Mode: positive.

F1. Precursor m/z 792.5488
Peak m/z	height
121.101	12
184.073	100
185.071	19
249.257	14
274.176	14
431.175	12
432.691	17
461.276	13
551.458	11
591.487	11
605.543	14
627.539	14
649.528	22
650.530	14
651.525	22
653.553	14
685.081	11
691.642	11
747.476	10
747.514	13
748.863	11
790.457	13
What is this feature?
Ion formula probably C45H79NO8P+. Likely class: Glycerophospholipids. A better scan would help confirm this. Retention 8.8 min.
Fragment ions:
  653.553 = C43H73O4+
  650.530 = C39H73NO4P+
  627.539 = C41H71O4+
  551.458 = C34H64O3P+
  431.175 = C27H28O3P+
  249.257 = C18H33+
  121.101 = C9H13+

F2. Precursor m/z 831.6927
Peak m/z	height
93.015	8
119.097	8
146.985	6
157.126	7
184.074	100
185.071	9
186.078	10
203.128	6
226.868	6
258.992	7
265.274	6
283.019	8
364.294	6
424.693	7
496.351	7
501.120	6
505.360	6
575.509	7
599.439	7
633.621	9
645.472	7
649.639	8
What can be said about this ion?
Ion formula probably C47H96N2O7P+. A better scan would help confirm this. Retention 7.9 min.
Fragment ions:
  203.128 = C10H19O4+
  146.985 = C4H4O4P+

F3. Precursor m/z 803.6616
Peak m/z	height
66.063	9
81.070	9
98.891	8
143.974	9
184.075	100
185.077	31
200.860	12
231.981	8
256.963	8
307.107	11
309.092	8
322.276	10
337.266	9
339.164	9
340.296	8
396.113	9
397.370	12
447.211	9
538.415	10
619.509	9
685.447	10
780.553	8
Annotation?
A weak lead: SM 40:0;O4, C45H93N2O8P, [M+H-H2O]+. Retention 8.0 min.
Fragment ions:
  619.509 = C35H72O6P+
  322.276 = C20H36NO2+
  81.070 = C6H9+

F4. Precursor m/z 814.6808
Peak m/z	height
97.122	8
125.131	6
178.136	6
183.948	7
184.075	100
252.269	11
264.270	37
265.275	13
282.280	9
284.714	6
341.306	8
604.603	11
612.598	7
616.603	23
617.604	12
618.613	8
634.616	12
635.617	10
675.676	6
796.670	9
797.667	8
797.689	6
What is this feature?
Losses from the precursor: C6H12O6 to 634.616. Low-mass fragments fit 125.131 C9H17+. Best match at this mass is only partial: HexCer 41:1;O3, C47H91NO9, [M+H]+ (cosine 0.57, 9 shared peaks). Retention 9.9 min.

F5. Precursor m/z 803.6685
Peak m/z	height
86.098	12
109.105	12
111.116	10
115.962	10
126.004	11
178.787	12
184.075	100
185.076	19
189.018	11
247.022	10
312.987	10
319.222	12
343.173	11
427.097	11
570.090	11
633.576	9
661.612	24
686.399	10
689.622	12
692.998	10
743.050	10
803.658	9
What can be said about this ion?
Ion formula probably C45H92N2O7P+. A better scan would help confirm this. Retention 7.5 min.
Fragment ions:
  803.658 = C45H92N2O7P+ (precursor)
  111.116 = C8H15+
  86.098 = C5H12N+

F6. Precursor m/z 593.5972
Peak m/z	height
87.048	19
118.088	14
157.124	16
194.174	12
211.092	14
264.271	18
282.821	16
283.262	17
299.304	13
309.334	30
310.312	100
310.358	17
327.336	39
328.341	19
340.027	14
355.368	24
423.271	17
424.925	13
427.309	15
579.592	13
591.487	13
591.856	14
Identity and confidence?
Ion formula probably C38H77N2O2+. Much of the strong signal is not assigned to this ion. Retention 10.1 min.

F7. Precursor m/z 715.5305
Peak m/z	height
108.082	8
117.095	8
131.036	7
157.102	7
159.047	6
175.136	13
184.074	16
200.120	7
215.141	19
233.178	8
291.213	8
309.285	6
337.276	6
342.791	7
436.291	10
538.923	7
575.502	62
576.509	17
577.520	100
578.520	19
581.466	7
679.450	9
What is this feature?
Ion formula probably C40H76O8P+. Retention 9.4 min.
Chance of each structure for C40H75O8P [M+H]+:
  35% CCCCCCC=CCCCCCCCCCC(=O)OC(COC(=O)CCCCCCCC=CCCCCCC)COP(=O)(O)OCCC
  13% CCCCCC=CCC=CCCCCCCCC(=O)OC(COC(=O)CCCCCCCCCCCCCCC)COP(=O)(O)OCCC
  52% other
Fragment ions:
  581.466 = C35H66O4P+
  577.520 = C37H69O4+
  575.502 = C37H67O4+
  337.276 = C21H37O3+
  291.213 = C22H27+
  215.141 = C15H19O+
  157.102 = C12H13+

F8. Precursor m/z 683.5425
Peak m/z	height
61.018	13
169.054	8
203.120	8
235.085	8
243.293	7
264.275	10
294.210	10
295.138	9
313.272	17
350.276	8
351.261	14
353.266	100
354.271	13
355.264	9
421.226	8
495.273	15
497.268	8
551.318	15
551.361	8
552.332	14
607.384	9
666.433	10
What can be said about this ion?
Composition C38H76NaO8+; not identified further. A better scan would help confirm this. Retention 8.4 min.
Fragment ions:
  355.264 = C24H35O2+
  353.266 = C19H38NaO4+
  313.272 = C19H37O3+
  295.138 = C12H23O8+

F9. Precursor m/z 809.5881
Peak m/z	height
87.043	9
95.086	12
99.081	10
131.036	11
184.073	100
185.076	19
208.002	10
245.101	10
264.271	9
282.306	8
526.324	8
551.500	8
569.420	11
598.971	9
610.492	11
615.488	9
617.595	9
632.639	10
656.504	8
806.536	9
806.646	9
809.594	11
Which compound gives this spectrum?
Ion formula probably C45H82N2O8P+. Retention 9.7 min.
Fragment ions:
  632.639 = C42H82NO2+
  99.081 = C6H11O+
  95.086 = C7H11+

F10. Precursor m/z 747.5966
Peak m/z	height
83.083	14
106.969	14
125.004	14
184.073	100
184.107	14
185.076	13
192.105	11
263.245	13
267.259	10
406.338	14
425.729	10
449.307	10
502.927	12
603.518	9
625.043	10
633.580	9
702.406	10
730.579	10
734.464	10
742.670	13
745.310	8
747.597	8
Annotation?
Ion formula probably C41H84N2O7P+. A better scan would help confirm this. Retention 8.1 min.
Fragment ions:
  747.597 = C41H84N2O7P+ (precursor)
  730.579 = C41H81NO7P+ (loss of NH3)

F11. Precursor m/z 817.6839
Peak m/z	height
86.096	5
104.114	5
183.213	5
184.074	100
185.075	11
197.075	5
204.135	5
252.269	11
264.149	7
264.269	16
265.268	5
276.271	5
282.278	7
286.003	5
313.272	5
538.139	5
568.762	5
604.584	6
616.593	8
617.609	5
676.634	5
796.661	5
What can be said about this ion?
Ion formula probably C46H94N2O7P+. A better scan would help confirm this. Retention 9.8 min.
Fragment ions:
  676.634 = C40H87NO4P+
  313.272 = C19H37O3+
  282.278 = C18H36NO+
  276.271 = C19H34N+
  264.269 = C18H34N+
  252.269 = C17H34N+
  86.096 = C5H12N+

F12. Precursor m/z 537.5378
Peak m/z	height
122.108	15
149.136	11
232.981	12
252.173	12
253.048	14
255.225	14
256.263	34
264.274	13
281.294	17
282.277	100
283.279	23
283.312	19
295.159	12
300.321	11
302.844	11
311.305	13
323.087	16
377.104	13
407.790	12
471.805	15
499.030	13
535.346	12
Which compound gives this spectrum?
Ion formula probably C34H69N2O2+. A better scan would help confirm this. Much of the strong signal is not assigned to this ion. Retention 9.8 min.

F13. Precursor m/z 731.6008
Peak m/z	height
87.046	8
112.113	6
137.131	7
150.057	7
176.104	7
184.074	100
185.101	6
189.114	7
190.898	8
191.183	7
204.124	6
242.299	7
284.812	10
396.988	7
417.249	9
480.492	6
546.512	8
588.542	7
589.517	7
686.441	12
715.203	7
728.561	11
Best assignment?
Composition C41H84N2O6P+; not identified further. A better scan would help confirm this. Retention 9.7 min.
Fragment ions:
  112.113 = C7H14N+

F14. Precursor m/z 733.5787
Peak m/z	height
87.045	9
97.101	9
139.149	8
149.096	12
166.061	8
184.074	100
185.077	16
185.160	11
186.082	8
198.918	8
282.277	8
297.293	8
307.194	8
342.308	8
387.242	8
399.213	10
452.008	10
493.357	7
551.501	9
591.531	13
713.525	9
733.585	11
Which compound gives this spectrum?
A weak lead: PC O-32:2, C40H78NO7P, [M+NH4]+. A better scan would help confirm this. Retention 8.8 min.
Fragment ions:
  733.585 = C40H82N2O7P+ (precursor)
  551.501 = C35H67O4+
  149.096 = C10H13O+
  139.149 = C10H19+
  97.101 = C7H13+
  87.045 = C4H7O2+

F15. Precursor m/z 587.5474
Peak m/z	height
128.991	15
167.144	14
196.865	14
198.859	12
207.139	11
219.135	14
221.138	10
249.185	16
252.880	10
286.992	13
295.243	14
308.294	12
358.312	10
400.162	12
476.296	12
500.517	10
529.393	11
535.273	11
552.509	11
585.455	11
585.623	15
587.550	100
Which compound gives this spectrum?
Composition C36H72N2NaO2+; not identified further. This ion alone may not settle the call. Retention 10.2 min.

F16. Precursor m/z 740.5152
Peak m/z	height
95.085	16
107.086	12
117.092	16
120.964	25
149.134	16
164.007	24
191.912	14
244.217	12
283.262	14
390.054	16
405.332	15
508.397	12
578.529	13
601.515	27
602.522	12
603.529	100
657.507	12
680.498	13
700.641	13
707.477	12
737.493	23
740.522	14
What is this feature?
Ion formula probably C39H76NNaO8P+. A better scan would help confirm this. Retention 10.1 min.
Fragment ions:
  740.522 = C39H76NNaO8P+ (precursor)
  680.498 = C37H72NNaO6P+ (loss of C2H4O2)
  601.515 = C37H70NaO4+
  283.262 = C18H35O2+
  149.134 = C11H17+
  117.092 = C6H13O2+
  107.086 = C8H11+
  95.085 = C7H11+

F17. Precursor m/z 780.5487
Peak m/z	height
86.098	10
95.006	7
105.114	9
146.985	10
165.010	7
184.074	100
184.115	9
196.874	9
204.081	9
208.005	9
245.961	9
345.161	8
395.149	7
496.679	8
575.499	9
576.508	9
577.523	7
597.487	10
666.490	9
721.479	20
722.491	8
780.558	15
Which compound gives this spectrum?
A weak lead: PC 36:5, C44H78NO8P, [M+H]+. Retention 9.1 min.
Fragment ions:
  780.558 = C44H79NO8P+ (precursor)
  721.479 = C41H70O8P+ (loss of C3H9N)
  576.508 = C33H71NO4P+
  345.161 = C20H26O3P+
  204.081 = C15H10N+
  146.985 = C4H4O4P+

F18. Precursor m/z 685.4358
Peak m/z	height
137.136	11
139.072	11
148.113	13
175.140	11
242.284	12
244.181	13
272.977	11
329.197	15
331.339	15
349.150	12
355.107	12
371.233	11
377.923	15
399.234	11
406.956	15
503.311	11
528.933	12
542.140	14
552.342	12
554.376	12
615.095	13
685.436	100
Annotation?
Ion formula probably C42H63NaO4P+. This ion alone may not settle the call. Retention 9.2 min.

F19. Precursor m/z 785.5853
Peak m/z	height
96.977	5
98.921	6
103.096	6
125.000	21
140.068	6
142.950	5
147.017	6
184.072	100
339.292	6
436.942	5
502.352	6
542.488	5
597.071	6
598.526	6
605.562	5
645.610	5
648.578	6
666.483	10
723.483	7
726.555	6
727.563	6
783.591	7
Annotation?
Ion formula probably C43H82N2O8P+. Retention 8.0 min.
Fragment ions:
  727.563 = C42H80O7P+ (loss of CH2N2O)
  666.483 = C38H69NO6P+
  502.352 = C23H53NO8P+
  125.000 = C2H6O4P+

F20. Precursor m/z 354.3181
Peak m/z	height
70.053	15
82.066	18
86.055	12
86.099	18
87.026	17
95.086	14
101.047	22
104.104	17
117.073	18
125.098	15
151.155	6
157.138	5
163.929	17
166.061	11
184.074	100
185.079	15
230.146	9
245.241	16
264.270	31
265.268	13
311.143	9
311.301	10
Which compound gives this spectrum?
Low-mass fragments fit 95.086 C7H11+, 82.066 C5H8N+. Retention 9.3 min.

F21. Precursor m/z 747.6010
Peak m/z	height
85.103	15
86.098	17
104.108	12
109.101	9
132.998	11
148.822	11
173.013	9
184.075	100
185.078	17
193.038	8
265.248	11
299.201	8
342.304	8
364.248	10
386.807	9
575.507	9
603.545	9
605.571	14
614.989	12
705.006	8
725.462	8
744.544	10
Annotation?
Ion formula probably C41H84N2O7P+. Retention 8.8 min.
Fragment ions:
  605.571 = C35H78N2O3P+
  364.248 = C21H34NO4+
  299.201 = C20H27O2+
  193.038 = C5H10N2O4P+
  109.101 = C8H13+
  104.108 = C5H14NO+
  85.103 = C6H13+

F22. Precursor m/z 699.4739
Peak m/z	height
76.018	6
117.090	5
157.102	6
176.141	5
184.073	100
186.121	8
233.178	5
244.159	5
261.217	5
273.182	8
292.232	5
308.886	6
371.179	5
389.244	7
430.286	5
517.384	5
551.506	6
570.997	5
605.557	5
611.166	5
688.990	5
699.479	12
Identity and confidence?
Ion formula probably C37H68N2O8P+. Retention 9.1 min.
Fragment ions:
  273.182 = C13H25N2O4+
  261.217 = C13H29N2O3+
  157.102 = C12H13+

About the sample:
Acquired on: maXis
Run details: run type: blank
Study: CF Strains ASM Media
Keywords: Cystic Fibrosis, isolates, pathogen
